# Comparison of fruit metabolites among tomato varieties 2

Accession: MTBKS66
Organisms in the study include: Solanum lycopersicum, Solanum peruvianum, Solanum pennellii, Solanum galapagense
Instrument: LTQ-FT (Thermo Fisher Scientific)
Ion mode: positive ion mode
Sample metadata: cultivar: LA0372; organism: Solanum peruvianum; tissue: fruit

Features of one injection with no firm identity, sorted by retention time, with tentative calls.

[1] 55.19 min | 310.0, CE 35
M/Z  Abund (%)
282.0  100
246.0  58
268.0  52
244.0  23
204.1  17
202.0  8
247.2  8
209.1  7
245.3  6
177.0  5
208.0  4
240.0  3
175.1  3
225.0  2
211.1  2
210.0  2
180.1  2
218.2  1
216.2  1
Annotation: Reads as inorganic or metal-containing ion. A better scan would help confirm this. Confidence 0.78.

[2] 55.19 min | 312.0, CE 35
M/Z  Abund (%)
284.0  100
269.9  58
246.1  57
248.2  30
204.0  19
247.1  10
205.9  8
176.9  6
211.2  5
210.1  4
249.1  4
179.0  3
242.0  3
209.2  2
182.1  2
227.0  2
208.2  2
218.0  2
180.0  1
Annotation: Reads as inorganic or metal-containing ion. A better scan would help confirm this. Confidence 0.78.

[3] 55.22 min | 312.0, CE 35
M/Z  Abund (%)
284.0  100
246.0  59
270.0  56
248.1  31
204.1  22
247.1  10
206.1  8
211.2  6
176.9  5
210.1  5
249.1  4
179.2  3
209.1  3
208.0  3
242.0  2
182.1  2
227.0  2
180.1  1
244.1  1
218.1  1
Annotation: Reads as inorganic or metal-containing ion. A better scan would help confirm this. Confidence 0.78.

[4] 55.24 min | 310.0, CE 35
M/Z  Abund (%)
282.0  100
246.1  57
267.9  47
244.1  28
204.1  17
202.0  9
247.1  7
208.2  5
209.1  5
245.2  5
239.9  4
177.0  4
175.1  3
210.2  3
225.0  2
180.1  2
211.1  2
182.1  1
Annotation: Reads as inorganic or metal-containing ion. A better scan would help confirm this. Confidence 0.78.

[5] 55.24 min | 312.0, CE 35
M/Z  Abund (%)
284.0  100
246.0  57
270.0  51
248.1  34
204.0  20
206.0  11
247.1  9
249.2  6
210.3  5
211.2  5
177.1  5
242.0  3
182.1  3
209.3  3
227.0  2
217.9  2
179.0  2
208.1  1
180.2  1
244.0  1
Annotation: Reads as inorganic or metal-containing ion. A better scan would help confirm this. Confidence 0.78.

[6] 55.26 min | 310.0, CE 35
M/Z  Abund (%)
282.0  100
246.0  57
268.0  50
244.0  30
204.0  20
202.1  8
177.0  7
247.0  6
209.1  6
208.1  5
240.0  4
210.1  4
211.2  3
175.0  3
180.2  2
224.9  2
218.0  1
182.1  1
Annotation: Reads as inorganic or metal-containing ion. A better scan would help confirm this. Confidence 0.78.

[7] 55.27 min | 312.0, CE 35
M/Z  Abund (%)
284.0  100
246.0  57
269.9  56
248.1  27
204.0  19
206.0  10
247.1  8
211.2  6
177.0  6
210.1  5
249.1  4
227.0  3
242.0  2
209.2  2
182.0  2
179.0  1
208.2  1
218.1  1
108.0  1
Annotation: Reads as inorganic or metal-containing ion. A better scan would help confirm this. Confidence 0.78.

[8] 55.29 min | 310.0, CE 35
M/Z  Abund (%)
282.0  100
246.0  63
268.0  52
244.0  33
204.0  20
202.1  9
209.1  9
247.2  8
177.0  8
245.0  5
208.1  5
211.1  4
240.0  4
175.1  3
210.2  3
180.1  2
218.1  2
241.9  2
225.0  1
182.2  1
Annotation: Reads as inorganic or metal-containing ion. A better scan would help confirm this. Confidence 0.78.

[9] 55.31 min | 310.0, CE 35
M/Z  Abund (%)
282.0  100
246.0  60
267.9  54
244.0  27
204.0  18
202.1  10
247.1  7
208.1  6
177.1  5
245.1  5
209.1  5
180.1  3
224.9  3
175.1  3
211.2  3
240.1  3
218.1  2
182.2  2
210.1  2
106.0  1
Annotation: Reads as inorganic or metal-containing ion. A better scan would help confirm this. Confidence 0.78.

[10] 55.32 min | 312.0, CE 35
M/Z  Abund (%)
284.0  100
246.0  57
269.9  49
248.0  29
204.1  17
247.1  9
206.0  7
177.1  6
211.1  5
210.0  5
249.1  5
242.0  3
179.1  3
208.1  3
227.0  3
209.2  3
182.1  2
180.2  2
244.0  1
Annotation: Reads as inorganic or metal-containing ion. A better scan would help confirm this. Confidence 0.78.

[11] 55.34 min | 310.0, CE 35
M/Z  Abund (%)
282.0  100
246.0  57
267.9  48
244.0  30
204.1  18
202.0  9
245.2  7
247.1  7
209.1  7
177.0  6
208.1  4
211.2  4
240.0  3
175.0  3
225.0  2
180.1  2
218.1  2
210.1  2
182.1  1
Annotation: Reads as inorganic or metal-containing ion. A better scan would help confirm this. Confidence 0.78.

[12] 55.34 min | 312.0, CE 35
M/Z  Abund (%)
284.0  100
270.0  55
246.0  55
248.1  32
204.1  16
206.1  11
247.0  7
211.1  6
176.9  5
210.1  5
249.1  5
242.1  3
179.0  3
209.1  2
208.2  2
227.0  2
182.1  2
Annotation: Reads as inorganic or metal-containing ion. A better scan would help confirm this. Confidence 0.78.

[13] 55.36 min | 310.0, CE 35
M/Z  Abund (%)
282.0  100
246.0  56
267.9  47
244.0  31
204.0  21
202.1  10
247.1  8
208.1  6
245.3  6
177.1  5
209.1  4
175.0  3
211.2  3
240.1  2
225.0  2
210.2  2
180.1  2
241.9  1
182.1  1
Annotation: Reads as inorganic or metal-containing ion. A better scan would help confirm this. Confidence 0.78.

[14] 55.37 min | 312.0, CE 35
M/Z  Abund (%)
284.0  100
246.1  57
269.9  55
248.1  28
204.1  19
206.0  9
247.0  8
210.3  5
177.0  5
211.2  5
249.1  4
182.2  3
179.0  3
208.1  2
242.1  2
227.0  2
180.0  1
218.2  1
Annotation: Reads as inorganic or metal-containing ion. A better scan would help confirm this. Confidence 0.78.

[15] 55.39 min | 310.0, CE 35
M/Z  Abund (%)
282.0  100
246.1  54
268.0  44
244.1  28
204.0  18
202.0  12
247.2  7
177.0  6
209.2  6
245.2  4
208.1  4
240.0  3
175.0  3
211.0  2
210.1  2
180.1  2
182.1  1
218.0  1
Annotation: Reads as inorganic or metal-containing ion. A better scan would help confirm this. Confidence 0.78.
